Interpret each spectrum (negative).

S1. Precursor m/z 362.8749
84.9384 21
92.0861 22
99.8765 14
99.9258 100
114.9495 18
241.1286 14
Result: Reads as inorganic or metal-containing ion. Estimated probability 0.80. It comes off at 12.9 min. Energy setting: 40.

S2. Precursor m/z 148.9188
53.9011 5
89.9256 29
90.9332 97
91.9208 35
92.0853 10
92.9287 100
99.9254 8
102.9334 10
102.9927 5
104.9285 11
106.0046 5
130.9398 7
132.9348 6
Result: Reads as inorganic or metal-containing ion. Estimated probability 0.80. It comes off at 12.9 min. Energy setting: 40.

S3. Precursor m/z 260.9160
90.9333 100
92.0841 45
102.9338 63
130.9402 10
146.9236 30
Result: Reads as inorganic or metal-containing ion. Estimated probability 0.80. It comes off at 12.9 min. Energy setting: 40.

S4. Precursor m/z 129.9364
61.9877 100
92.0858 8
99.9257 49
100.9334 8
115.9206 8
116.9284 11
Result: Reads as inorganic or metal-containing ion. Estimated probability 0.80. It comes off at 12.9 min. Energy setting: 40.

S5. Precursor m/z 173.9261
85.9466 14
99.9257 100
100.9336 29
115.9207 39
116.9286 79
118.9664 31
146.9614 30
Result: Reads as inorganic or metal-containing ion. Estimated probability 0.80. It comes off at 12.9 min. Energy setting: 40.

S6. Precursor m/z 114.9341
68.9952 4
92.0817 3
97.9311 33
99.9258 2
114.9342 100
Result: Reads as inorganic or metal-containing ion. Estimated probability 0.80. It comes off at 12.9 min. Energy setting: 40.

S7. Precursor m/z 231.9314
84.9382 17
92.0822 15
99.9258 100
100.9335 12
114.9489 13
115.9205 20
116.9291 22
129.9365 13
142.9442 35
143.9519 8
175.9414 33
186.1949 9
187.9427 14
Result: Reads as inorganic or metal-containing ion. Estimated probability 0.80. It comes off at 12.9 min. Energy setting: 40.

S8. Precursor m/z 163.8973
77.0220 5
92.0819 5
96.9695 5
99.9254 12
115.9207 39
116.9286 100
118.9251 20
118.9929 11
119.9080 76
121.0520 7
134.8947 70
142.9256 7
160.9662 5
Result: Reads as inorganic or metal-containing ion. Estimated probability 0.80. It comes off at 12.9 min. Energy setting: 40.

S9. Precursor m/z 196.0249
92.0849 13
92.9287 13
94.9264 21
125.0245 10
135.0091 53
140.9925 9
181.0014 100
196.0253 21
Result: [M-H]- of C8H7NO5; best candidate, uncertain: 5-Nitrovanillin, COc1cc(C=O)cc([N+](=O)[O-])c1O. Class: Benzene and substituted derivatives. Estimated probability 0.56. It comes off at 13.0 min. Energy setting: 40.
Chance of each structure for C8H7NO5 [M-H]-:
- 5-Nitrovanillin, COc1cc(C=O)cc([N+](=O)[O-])c1O 0.56
- (4-hydroxy-3-methoxyphenyl)-nitromethanone, COc1cc(C(=O)[N+](=O)[O-])ccc1O 0.07
- something else 0.37
Assigned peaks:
- 125.0245 C6H5O3- (C2HNO2 lost)
- 196.0253 C8H6NO5- (precursor)

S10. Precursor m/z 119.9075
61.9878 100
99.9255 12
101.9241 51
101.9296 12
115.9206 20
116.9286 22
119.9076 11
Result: Reads as inorganic or metal-containing ion. Estimated probability 0.80. It comes off at 13.0 min. Energy setting: 40.

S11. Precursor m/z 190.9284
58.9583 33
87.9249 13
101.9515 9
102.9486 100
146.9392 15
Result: Reads as inorganic or metal-containing ion. Estimated probability 0.80. It comes off at 13.0 min. Energy setting: 40.

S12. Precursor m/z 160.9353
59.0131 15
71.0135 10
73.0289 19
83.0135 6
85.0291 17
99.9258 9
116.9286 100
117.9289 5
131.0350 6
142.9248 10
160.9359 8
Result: Reads as inorganic or metal-containing ion. Estimated probability 0.80. The spectrum may be mixed. It comes off at 13.0 min. Energy setting: 40.

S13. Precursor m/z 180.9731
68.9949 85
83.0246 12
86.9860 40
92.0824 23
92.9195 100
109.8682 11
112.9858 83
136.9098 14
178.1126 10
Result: Best ion formula, uncertain: C3HF3NaO4-. Another ion of the same compound would help confirm this. Estimated probability 0.88. It comes off at 13.0 min. Energy setting: 40.
Assigned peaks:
- 68.9949 CF3-
- 86.9860 CHFNaO2- (C2F2O2 lost)
- 112.9858 C2F3O2- (CHNaO2 lost)

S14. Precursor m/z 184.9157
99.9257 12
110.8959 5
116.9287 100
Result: Reads as inorganic or metal-containing ion. Estimated probability 0.80. It comes off at 13.0 min. Energy setting: 40.

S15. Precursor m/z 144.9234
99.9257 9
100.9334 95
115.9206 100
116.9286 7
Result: Reads as inorganic or metal-containing ion. Estimated probability 0.80. It comes off at 13.1 min. Energy setting: 40.

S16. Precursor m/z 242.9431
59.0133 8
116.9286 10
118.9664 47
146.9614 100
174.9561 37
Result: Reads as inorganic or metal-containing ion. This scan alone may not settle the call. Estimated probability 0.78. It comes off at 13.1 min. Energy setting: 40.

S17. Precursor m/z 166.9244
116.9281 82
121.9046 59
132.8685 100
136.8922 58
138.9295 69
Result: Reads as inorganic or metal-containing ion. Estimated probability 0.80. It comes off at 13.1 min. Energy setting: 40.

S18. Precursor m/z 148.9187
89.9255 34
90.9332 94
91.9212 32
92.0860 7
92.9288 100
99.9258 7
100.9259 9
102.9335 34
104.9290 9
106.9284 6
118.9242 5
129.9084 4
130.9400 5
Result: Reads as inorganic or metal-containing ion. Estimated probability 0.80. It comes off at 13.1 min. Energy setting: 40.

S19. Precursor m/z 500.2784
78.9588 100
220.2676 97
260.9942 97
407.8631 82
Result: Best ion formula, uncertain: C25H43NO7P-. It comes off at 13.1 min. Energy setting: 40.

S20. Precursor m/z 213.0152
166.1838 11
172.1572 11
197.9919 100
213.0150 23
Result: Likely formula C7H6N2O6 ([M-H]-, ion C7H5N2O6-). Estimated probability 0.89. It comes off at 13.1 min. Energy setting: 40.
Chance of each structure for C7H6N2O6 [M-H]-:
- 2-Methoxy-4,6-dinitrophenol, COc1cc([N+](=O)[O-])cc([N+](=O)[O-])c1O 0.10
- COc1cc([N+](=O)[O-])c(O)cc1[N+](=O)[O-] (in silico) 0.07
- 3,5-dinitroguaiacol, COc1c(O)cc([N+](=O)[O-])cc1[N+](=O)[O-] 0.04
- something else 0.79

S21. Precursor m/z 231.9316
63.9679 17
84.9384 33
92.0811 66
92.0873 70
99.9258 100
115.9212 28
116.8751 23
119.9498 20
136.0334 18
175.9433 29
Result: Reads as inorganic or metal-containing ion. This scan alone may not settle the call. Estimated probability 0.78. It comes off at 13.1 min. Energy setting: 40.

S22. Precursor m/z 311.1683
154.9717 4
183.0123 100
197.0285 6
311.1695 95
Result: Likely C11-LAS, CCCCCCC(CCCC)c1ccc(S(=O)(=O)O)cc1 or a close isomer (C17H28O3S, [M-H]-). Class: Benzene and substituted derivatives. Estimated probability 0.81. It comes off at 13.1 min. Energy setting: 40.
Chance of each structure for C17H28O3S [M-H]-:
- 4-undecan-3-ylbenzenesulfonic acid, CCCCCCCCC(CC)c1ccc(S(=O)(=O)O)cc1 0.30
- C11-LAS, CCCCCCC(CCCC)c1ccc(S(=O)(=O)O)cc1 0.16
- something else 0.54
Assigned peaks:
- 183.0123 C8H7O3S-
- 197.0285 C9H9O3S-
- 311.1695 C17H27O3S- (precursor)

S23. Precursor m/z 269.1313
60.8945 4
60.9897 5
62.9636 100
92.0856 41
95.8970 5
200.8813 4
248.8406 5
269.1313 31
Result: Likely formula C14H23O3P ([M-H]-, ion C14H22O3P-). This scan alone may not settle the call. Estimated probability 0.74. It comes off at 13.1 min. Energy setting: 40.

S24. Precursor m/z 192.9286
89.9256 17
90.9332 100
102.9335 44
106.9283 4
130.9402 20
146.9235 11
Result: Reads as inorganic or metal-containing ion. Estimated probability 0.80. It comes off at 13.2 min. Energy setting: 40.

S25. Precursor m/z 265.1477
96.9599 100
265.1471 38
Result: Likely Dodecyl sulfate, CCCCCCCCCCCCOS(=O)(=O)O or a close isomer (C12H26O4S, [M-H]-). Class: Organic sulfuric acids and derivatives. Estimated probability 0.71. It comes off at 13.2 min. Energy setting: 40.
Chance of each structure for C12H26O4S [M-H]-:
- Dodecyl sulfate, CCCCCCCCCCCCOS(=O)(=O)O 0.71
- something else 0.29
Assigned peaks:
- 96.9599 HO4S-
- 265.1471 C12H25O4S- (precursor)

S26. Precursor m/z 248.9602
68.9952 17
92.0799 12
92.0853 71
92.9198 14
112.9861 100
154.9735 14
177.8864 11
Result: Reads as inorganic or metal-containing ion. This scan alone may not settle the call. Estimated probability 0.78. It comes off at 13.2 min. Energy setting: 40.

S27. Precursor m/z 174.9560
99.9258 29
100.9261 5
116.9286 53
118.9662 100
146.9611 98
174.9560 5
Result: Likely calcium adduct ion: CaC3H3O6-. Estimated probability 0.89. It comes off at 13.2 min. Energy setting: 40.

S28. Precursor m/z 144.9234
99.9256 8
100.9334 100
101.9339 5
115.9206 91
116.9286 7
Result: Reads as inorganic or metal-containing ion. Estimated probability 0.80. It comes off at 13.2 min. Energy setting: 40.

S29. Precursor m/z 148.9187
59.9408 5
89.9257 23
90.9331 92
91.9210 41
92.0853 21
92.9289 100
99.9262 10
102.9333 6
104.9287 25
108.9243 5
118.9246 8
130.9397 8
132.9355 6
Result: Reads as inorganic or metal-containing ion. Estimated probability 0.80. It comes off at 13.3 min. Energy setting: 40.

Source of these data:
Species: Canis lupus familiaris
MS platform: Thermo Q Exactive Orbitrap
Material: serum
Sample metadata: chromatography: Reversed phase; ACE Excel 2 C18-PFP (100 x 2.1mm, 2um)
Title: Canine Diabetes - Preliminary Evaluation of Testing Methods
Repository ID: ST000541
